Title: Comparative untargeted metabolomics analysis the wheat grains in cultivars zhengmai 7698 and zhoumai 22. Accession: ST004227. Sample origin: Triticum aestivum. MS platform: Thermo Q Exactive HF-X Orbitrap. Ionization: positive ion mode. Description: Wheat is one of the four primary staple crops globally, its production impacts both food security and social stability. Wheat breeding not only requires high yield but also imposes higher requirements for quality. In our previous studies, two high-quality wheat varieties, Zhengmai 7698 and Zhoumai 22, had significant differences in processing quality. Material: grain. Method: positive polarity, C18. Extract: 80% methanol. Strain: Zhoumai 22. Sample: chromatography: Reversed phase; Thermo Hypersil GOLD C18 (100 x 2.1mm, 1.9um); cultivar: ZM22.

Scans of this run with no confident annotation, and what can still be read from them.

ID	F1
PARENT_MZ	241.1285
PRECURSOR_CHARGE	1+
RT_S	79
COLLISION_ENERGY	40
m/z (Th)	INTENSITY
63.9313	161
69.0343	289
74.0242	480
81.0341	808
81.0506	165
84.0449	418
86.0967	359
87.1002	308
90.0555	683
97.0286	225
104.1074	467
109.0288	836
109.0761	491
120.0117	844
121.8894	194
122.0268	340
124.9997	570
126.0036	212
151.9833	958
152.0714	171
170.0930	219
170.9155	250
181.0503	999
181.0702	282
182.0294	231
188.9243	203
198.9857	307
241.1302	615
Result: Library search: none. No confident formula. By mass alone: 109.0761 C6H9N2+, 104.1074 C5H14NO+, 90.0555 C3H8NO2+, 84.0449 C4H6NO+, 74.0242 C2H4NO2+. Commonly read as 104.1074 (choline), 84.0449 (glutamate or glutamine fragment), though other structures fit.

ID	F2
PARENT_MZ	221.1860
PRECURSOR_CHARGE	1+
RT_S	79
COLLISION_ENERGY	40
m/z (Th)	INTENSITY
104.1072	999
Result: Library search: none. Tentative formulas, best first: C10H25N2O3+ 0.78. By mass alone: 104.1072 C5H14NO+. Commonly read as 104.1072 (choline), though other structures fit.

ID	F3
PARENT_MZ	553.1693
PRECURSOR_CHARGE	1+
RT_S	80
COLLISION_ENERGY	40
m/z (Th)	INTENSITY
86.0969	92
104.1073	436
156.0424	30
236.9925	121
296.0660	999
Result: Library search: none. No confident formula. By mass alone: 104.1073 C5H14NO+, 86.0969 C5H12N+. Commonly read as 104.1073 (choline), though other structures fit.

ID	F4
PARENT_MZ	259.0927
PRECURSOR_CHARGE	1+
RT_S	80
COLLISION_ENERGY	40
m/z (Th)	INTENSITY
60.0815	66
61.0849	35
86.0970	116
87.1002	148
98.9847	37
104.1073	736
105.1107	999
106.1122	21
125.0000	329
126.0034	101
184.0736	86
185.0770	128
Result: Best ion formula, uncertain: C10H15N2O6+. This ion alone may not settle the call. The spectrum may be mixed.

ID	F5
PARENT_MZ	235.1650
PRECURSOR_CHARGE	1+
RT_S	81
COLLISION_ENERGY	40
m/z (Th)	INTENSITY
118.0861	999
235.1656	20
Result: Best ion formula, uncertain: C10H23N2O4+.

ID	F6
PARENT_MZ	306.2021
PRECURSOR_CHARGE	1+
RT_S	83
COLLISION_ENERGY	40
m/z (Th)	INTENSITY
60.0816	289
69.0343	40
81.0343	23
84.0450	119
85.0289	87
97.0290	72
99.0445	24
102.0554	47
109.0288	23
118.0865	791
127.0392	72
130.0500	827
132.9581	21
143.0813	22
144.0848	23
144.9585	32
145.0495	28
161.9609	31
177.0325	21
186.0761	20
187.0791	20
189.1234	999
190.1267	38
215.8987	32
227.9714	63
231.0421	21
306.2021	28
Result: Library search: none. No confident formula. By mass alone: 130.0500 C5H8NO3+, 118.0865 C5H12NO2+, 85.0289 C4H5O2+, 84.0450 C4H6NO+, 60.0816 C3H10N+.

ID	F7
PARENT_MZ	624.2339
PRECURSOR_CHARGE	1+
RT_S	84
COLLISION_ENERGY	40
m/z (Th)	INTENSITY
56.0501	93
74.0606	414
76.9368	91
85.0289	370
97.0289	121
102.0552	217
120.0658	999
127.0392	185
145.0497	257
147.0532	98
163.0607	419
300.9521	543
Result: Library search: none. Tentative formulas, best first: C26H44NO12P2+ 0.35. By mass alone: 127.0392 C6H7O3+, 120.0658 C4H10NO3+, 102.0552 C4H8NO2+, 85.0289 C4H5O2+, 74.0606 C3H8NO+.

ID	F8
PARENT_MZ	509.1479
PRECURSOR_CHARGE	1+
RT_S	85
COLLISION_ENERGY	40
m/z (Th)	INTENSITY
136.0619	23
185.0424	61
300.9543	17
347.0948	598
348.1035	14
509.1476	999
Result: Likely formula C18H30O15 ([M+Na]+, ion C18H30NaO15+).

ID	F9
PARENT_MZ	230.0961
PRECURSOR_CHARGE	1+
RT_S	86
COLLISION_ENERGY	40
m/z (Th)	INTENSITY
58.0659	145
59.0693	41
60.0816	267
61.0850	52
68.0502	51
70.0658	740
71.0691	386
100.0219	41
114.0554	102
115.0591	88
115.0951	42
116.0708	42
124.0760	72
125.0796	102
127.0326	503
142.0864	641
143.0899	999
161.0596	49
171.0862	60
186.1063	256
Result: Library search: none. No confident formula. By mass alone: 124.0760 C7H10NO+, 114.0554 C5H8NO2+, 70.0658 C4H8N+, 60.0816 C3H10N+, 58.0659 C3H8N+. Commonly read as 70.0658 (proline immonium), though other structures fit. The spectrum may be mixed.

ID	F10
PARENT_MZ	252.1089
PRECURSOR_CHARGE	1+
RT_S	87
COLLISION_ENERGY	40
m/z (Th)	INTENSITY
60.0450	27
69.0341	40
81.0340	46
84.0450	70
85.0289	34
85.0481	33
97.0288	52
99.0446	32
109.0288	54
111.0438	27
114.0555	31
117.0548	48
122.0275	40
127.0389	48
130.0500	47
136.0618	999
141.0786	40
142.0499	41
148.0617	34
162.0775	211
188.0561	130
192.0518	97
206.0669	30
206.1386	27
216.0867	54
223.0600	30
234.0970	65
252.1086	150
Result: [M+H]+ of C10H13N5O3; a weak lead is Deoxyadenosine, Nc1ncnc2c1ncn2C1CC(O)C(CO)O1 or something close to it.

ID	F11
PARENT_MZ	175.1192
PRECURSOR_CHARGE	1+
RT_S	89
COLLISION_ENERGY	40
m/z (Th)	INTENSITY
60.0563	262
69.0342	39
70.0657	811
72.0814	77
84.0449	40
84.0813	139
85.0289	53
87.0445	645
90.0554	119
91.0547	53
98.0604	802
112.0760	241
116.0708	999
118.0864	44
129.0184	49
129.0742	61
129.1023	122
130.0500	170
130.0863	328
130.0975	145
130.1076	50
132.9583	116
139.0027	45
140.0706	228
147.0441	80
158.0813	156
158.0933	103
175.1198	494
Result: Likely Arginine, NC(N)=NCCCC(N)C(=O)O (C6H14N4O2, [M+H]+). Likely class: Carboxylic acids and derivatives. The spectrum may be mixed.
Chance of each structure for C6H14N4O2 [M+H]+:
  Arginine, NC(N)=NCCCC(N)C(=O)O, p=0.77
  something else, p=0.23

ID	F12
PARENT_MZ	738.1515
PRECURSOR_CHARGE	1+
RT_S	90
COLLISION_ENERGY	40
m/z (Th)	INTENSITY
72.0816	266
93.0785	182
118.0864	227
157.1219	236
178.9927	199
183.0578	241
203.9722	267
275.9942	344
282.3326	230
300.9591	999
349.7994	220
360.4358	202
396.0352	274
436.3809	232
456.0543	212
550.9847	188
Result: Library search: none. Tentative formulas, best first: C23H38N3O20P2+ 0.58. Top candidate: [M+H]+ of C23H37N3O20P2. By mass alone: 118.0864 C5H12NO2+, 72.0816 C4H10N+.

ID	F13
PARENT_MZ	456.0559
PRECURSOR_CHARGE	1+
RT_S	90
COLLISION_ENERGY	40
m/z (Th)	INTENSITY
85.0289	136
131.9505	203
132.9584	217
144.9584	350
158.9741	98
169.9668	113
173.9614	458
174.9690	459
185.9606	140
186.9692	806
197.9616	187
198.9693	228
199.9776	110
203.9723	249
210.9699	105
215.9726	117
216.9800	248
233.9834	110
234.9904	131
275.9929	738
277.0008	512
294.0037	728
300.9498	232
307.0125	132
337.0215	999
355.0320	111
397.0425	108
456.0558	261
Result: Reads as inorganic or metal-containing ion.

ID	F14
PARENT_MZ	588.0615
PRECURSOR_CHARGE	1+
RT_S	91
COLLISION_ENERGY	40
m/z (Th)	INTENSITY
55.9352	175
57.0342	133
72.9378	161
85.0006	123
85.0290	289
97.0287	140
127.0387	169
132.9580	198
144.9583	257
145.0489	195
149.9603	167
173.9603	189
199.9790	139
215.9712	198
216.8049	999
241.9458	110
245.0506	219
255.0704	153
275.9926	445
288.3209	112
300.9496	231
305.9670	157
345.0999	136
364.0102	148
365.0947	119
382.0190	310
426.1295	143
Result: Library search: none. No confident formula. By mass alone: 97.0287 C5H5O2+, 85.0290 C4H5O2+, 57.0342 C3H5O+.

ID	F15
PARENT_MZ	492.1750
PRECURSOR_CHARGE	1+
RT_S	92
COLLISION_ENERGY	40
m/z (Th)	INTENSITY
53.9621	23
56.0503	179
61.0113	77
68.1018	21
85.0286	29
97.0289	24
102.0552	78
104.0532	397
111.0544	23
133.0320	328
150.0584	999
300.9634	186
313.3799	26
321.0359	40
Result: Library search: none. Tentative formulas, best first: C27H27FN3O3S+ 0.56. Top candidate: [M+H]+ of C27H26FN3O3S. If C27H27FN3O3S+: main product ions: 150.0584 C5H12NO2S+, 133.0320 C5H9O2S+, 104.0532 C4H10NS+, 102.0552 C4H8NO2+, 61.0113 C2H5S+, 56.0503 C3H6N+.

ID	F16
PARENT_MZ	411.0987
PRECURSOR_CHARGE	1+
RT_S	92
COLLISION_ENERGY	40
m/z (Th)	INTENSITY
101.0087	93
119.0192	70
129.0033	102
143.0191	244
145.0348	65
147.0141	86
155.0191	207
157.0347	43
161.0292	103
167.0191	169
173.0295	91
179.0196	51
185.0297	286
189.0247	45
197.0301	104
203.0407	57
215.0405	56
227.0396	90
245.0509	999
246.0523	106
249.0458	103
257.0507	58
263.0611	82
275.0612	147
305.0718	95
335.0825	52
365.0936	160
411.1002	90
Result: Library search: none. Tentative formulas, best first: C19H20N2NaO5S+ 0.14. Neutral losses: CH2O2 to 365.0936, C6H10O5 to 249.0458.

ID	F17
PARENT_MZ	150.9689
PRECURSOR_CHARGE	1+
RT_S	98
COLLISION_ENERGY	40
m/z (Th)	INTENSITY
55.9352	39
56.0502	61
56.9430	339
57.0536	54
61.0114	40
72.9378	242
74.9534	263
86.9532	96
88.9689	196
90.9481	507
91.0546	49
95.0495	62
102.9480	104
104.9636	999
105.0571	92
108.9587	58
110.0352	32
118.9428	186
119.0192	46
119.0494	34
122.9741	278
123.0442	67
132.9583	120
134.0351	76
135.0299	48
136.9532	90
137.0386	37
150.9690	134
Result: Reads as inorganic or metal-containing ion.

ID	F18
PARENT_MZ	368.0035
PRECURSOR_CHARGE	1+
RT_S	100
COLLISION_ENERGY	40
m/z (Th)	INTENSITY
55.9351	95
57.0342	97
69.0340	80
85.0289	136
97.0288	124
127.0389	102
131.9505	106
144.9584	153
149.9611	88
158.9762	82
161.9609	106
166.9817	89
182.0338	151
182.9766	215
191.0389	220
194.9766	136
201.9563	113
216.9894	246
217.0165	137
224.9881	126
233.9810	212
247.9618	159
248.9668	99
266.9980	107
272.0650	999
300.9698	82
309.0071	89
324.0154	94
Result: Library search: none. No confident formula. By mass alone: 97.0288 C5H5O2+, 85.0289 C4H5O2+, 69.0340 C4H5O+, 57.0342 C3H5O+. The spectrum may be mixed.

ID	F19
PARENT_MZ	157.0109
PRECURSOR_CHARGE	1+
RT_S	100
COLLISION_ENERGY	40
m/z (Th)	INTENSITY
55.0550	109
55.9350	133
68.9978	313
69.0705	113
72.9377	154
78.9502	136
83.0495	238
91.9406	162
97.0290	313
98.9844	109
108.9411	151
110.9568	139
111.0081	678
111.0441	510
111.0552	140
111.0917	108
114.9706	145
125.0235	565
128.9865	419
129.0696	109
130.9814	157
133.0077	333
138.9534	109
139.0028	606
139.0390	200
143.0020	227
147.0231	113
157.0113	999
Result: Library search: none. No confident formula.
